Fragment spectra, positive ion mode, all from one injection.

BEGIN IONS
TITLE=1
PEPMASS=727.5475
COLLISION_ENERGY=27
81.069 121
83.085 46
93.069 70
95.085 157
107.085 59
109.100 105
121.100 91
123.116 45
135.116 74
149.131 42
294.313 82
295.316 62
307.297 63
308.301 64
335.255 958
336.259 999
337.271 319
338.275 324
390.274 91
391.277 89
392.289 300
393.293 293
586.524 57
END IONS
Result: Ion formula C41H77NO7P+; adduct and structure open. Class: Glycerophospholipids. The selected precursor is its M+1 isotope peak. Estimated probability 0.96. Elutes at 702 s.

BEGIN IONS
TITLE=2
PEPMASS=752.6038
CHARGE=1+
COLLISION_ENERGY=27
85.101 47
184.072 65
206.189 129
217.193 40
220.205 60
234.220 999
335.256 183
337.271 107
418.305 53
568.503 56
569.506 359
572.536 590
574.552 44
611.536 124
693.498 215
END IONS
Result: Likely the lipid HexCer 38:3;O2 (C44H81NO8, [M+H]+). Estimated probability 0.71. Elutes at 704 s.
Peak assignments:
  m/z 85.101 C6H13+
  m/z 206.189 C14H24N+
  m/z 217.193 C16H25+
  m/z 220.205 C15H26N+
  m/z 234.220 C16H28N+
  m/z 335.256 C21H35O3+
  m/z 337.271 C21H37O3+
  m/z 572.536 C38H70NO2+
  m/z 574.552 C38H72NO2+
  m/z 611.536 C41H71O3+

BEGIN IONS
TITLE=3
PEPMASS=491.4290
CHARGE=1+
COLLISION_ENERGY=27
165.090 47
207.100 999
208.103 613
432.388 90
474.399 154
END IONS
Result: [M+NH4]+ of C31H52O3: alpha-TOCHOPHERYL ACETATE, CC(=O)Oc1c(C)c(C)c2c(c1C)CCC(C)(CCCC(C)CCCC(C)CCCC(C)C)O2, or an isomer much like it. The selected precursor is its M+1 isotope peak. Estimated probability 0.93. Elutes at 705 s.

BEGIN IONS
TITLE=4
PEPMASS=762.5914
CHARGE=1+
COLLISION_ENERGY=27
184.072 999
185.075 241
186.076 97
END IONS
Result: Likely the lipid PC 34:1 (C42H82NO8P, [M+H]+). The selected precursor is its M+2 isotope peak. Estimated probability 0.87. Elutes at 705 s.

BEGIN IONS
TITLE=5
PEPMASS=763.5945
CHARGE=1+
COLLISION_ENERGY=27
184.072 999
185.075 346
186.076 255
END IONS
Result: Best ion formula, uncertain: C41H84N2O8P+. Estimated probability 0.68. Elutes at 706 s.
Peak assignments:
  m/z 184.072 C5H15NO4P+

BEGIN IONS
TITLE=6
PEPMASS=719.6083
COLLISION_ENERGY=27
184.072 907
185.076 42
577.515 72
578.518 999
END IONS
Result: Ion formula C40H84N2O6P+; adduct and structure open. The spectrum may be mixed. Elutes at 706 s.

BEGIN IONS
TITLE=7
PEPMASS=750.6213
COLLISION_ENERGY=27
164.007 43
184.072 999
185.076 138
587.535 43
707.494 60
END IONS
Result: Likely the lipid SM 36:0;O3 (C41H85N2O7P, [M+H]+). The selected precursor is its M+1 isotope peak. Estimated probability 0.75. Elutes at 707 s.

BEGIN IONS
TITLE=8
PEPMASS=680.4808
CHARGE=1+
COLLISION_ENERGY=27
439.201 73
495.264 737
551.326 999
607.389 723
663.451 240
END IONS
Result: Likely Tris(2,4-di-tert-butylphenyl)phosphate, CC(C)(C)c1ccc(OP(=O)(Oc2ccc(C(C)(C)C)cc2C(C)(C)C)Oc2ccc(C(C)(C)C)cc2C(C)(C)C)c(C(C)(C)C)c1 or a close isomer (C42H63O4P, [M+NH4]+). Class: Organic phosphoric acids and derivatives. Estimated probability 0.75. Elutes at 709 s.
Candidates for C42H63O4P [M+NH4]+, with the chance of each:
  Tris(2,4-di-tert-butylphenyl)phosphate, CC(C)(C)c1ccc(OP(=O)(Oc2ccc(C(C)(C)C)cc2C(C)(C)C)Oc2ccc(C(C)(C)C)cc2C(C)(C)C)c(C(C)(C)C)c1: 0.35
  tris(3,5-ditert-butylphenyl) phosphate, CC(C)(C)c1cc(OP(=O)(Oc2cc(C(C)(C)C)cc(C(C)(C)C)c2)Oc2cc(C(C)(C)C)cc(C(C)(C)C)c2)cc(C(C)(C)C)c1: 0.04
  not listed: 0.61
Peak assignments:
  m/z 439.201 C26H32O4P+
  m/z 495.264 C30H40O4P+
  m/z 551.326 C34H48O4P+
  m/z 607.389 C38H56O4P+
  m/z 663.451 C42H64O4P+

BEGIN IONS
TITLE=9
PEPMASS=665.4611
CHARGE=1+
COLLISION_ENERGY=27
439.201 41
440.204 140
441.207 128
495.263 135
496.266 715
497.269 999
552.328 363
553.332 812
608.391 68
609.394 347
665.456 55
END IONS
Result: Best ion formula, uncertain: C42H64O4P+. The selected precursor is its M+2 isotope peak. Elutes at 710 s.

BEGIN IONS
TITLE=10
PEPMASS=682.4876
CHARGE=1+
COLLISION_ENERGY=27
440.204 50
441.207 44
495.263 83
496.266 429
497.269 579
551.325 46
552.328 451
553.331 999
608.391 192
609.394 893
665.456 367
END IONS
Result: Best ion formula, uncertain: C42H67NO4P+. The selected precursor is its M+2 isotope peak. Elutes at 710 s.

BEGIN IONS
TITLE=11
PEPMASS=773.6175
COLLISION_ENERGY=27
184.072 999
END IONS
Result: Likely the lipid SM 38:2;O3 (C43H85N2O7P, [M+H]+). Estimated probability 0.87. Elutes at 710 s.
Peak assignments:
  m/z 184.072 C5H15NO4P+

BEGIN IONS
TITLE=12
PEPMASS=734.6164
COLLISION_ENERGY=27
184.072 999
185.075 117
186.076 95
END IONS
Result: A weak lead: SM 35:1;O2, C40H81N2O6P, [M+NH4]+. Another ion of the same compound would help confirm this. Estimated probability 0.51. The spectrum may be mixed. Elutes at 711 s.
Peak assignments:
  m/z 184.072 C5H15NO4P+

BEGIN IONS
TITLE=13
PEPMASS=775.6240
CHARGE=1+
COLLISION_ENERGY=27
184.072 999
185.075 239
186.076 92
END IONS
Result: Likely the lipid SM 38:2;O3 (C43H85N2O7P, [M+H]+). The selected precursor is its M+2 isotope peak. Estimated probability 0.81. Elutes at 711 s.

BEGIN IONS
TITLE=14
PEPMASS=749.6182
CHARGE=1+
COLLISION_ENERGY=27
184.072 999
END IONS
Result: Likely the lipid SM 36:0;O3 (C41H85N2O7P, [M+H]+). Estimated probability 0.81. Elutes at 712 s.
Peak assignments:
  m/z 184.072 C5H15NO4P+

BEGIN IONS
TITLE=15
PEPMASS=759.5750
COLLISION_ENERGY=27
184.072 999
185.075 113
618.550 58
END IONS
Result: Ion formula C42H81NO8P+; adduct and structure open. Class: Glycerophospholipids. The selected precursor is its M+1 isotope peak. Estimated probability 0.96. Elutes at 712 s.

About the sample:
Organism: Helicoverpa armigera
Acquired on: Thermo Fusion Tribrid Orbitrap
Study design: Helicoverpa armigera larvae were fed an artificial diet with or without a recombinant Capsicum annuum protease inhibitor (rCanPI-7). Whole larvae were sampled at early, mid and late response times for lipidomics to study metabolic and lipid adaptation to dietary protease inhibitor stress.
Material: whole larvae
Treatment: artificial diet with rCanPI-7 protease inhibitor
Time: late response (48 h)
Method: positive mode
Medium: artificial diet
Title: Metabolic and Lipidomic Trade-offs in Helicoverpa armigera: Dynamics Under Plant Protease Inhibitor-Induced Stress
